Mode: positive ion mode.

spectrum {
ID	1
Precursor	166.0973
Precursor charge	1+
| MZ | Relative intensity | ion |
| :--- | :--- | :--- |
| 83.0606 | 0.143 | C4H7N2+ loss of C4H5NO |
| 97.0759 | 0.022 |  |
| 102.9562 | 0.028 |  |
| 107.0602 | 0.053 | C6H7N2+ loss of C2H5NO |
| 122.0714 | 0.291 | C6H8N3+ loss of C2H4O |
| 124.0870 | 1.000 | C6H10N3+ loss of C2H2O |
| 125.0712 | 0.100 | C6H9N2O+ loss of C2H3N |
| 125.0822 | 0.578 |  |
| 125.9721 | 0.041 |  |
| 138.1026 | 0.028 |  |
| 148.0868 | 0.049 | C8H10N3+ loss of H2O |
| 149.0820 | 0.021 |  |
| 166.0975 | 0.333 | C8H12N3O+ (precursor) |
}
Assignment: C8H12N3O+; most likely C8H11N3O as [M+H]+. No structure assigned. Elutes at 7.0 min.
Structure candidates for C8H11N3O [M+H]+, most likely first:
- N-(2,5-dimethylpyrimidin-4-yl)acetamide, CC(=O)Nc1nc(C)ncc1C (in silico) (0.09)
- CC(=O)Nc1cnc(C)nc1C (in silico) (0.04)
- CC(=O)Nc1nc(C)cnc1C (in silico) (0.04)
- other (0.83)

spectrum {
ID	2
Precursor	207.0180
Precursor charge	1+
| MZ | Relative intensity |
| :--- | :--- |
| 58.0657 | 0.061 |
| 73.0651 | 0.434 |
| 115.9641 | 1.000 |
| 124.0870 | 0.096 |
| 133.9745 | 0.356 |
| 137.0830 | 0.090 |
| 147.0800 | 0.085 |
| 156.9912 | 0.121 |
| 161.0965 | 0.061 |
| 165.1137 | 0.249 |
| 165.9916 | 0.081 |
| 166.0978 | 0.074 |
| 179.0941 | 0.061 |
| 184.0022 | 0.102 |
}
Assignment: Reads as inorganic or metal-containing ion. A better scan would help confirm this. Elutes at 7.1 min.

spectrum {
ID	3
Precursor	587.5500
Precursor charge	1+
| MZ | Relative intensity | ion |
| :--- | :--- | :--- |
| 57.0341 | 0.023 | C3H5O+ |
| 59.0497 | 0.131 | C3H7O+ |
| 87.0444 | 0.083 | C4H7O2+ |
| 101.1102 | 0.022 |  |
| 587.5497 | 1.000 | C36H72N2NaO2+ (precursor) |
}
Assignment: Tentatively N-[2-(hexadecanoylamino)ethyl]octadecanamide, CCCCCCCCCCCCCCCCCC(=O)NCCNC(=O)CCCCCCCCCCCCCCC or a related isomer (C36H72N2O2, [M+Na]+). Another ion of the same compound would help confirm this. Elutes at 7.0 min.

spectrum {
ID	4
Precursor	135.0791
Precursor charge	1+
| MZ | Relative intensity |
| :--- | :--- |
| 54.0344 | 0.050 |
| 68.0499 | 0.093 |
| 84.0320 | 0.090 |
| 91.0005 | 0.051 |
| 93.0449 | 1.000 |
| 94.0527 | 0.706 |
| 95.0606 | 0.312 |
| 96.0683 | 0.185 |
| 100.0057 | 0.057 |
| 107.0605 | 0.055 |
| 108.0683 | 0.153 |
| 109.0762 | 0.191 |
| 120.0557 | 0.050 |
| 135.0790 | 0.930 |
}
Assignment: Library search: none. No confident formula. Mass differences fit HCN to 108.0683. Fragments with one fitting formula: 95.0606 C5H7N2+, 68.0499 C4H6N+. Elutes at 7.0 min.

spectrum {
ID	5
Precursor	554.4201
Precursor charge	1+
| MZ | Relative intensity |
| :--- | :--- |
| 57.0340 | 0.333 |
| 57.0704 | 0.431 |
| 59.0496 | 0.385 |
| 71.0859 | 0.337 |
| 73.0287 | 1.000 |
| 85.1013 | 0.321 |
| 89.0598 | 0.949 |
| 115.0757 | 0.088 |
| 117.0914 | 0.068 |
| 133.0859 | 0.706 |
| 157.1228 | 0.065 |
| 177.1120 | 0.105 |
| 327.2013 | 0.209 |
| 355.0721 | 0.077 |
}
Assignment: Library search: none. No confident formula. Fragments with one fitting formula: 89.0598 C4H9O2+, 85.1013 C6H13+, 73.0287 C3H5O2+, 71.0859 C5H11+, 59.0496 C3H7O+, 57.0704 C4H9+, 57.0340 C3H5O+. Elutes at 7.0 min.

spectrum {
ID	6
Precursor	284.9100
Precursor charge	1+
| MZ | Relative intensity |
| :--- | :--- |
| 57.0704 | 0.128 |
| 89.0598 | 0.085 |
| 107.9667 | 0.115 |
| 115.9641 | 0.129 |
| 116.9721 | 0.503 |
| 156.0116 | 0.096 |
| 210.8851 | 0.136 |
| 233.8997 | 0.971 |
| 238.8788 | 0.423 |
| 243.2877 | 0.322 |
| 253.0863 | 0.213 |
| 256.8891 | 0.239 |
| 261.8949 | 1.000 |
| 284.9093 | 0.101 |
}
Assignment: Reads as inorganic or metal-containing ion. Elutes at 7.0 min.

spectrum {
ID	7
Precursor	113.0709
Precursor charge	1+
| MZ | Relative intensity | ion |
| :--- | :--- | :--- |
| 54.0344 | 0.127 | C3H4N+ loss of C2H5NO |
| 68.0499 | 0.024 |  |
| 69.0451 | 0.047 | C3H5N2+ loss of C2H4O |
| 70.0528 | 0.024 |  |
| 70.0655 | 0.114 | C4H8N+ loss of HNCO |
| 71.0607 | 0.121 | C3H7N2+ loss of C2H2O |
| 72.0811 | 0.043 |  |
| 83.0606 | 1.000 | C4H7N2+ loss of CH2O |
| 85.0762 | 0.033 |  |
| 89.0021 | 0.032 |  |
| 95.0605 | 0.067 | C5H7N2+ loss of H2O |
| 96.0809 | 0.082 |  |
| 97.0761 | 0.027 |  |
| 113.0710 | 0.151 | C5H9N2O+ (precursor) |
}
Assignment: C5H9N2O+; most likely C5H8N2O as [M+H]+. No structure assigned. Elutes at 7.0 min.

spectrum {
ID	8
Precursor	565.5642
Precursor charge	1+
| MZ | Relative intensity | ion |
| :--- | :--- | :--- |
| 59.0496 | 0.020 |  |
| 281.2947 | 0.290 | C18H37N2+ |
| 282.2788 | 0.987 | C18H36NO+ |
| 283.2828 | 0.057 |  |
| 299.3059 | 0.218 | C18H39N2O+ |
| 309.3258 | 0.304 | C20H41N2+ |
| 310.3098 | 1.000 | C20H40NO+ |
| 311.3144 | 0.048 |  |
| 327.3365 | 0.222 | C20H43N2O+ |
| 565.5679 | 0.088 | C36H73N2O2+ (precursor) |
}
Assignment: [M+H]+ of C36H72N2O2; probably N-[2-(hexadecanoylamino)ethyl]octadecanamide, CCCCCCCCCCCCCCCCCC(=O)NCCNC(=O)CCCCCCCCCCCCCCC or a near isomer. Class: Fatty Acyls. Elutes at 7.0 min.
Structure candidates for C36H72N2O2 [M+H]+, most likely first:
- N-[2-(hexadecanoylamino)ethyl]octadecanamide, CCCCCCCCCCCCCCCCCC(=O)NCCNC(=O)CCCCCCCCCCCCCCC (0.73)
- other (0.27)

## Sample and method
Source: Homo sapiens
Mass spectrometer: Q Exactive
Preparation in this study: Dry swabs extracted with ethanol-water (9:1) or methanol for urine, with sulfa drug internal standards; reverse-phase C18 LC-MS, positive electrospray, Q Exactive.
Sample: method: C18 positive ESI, Q Exactive
Project: Amerindians UrbanizationGradient
Accession: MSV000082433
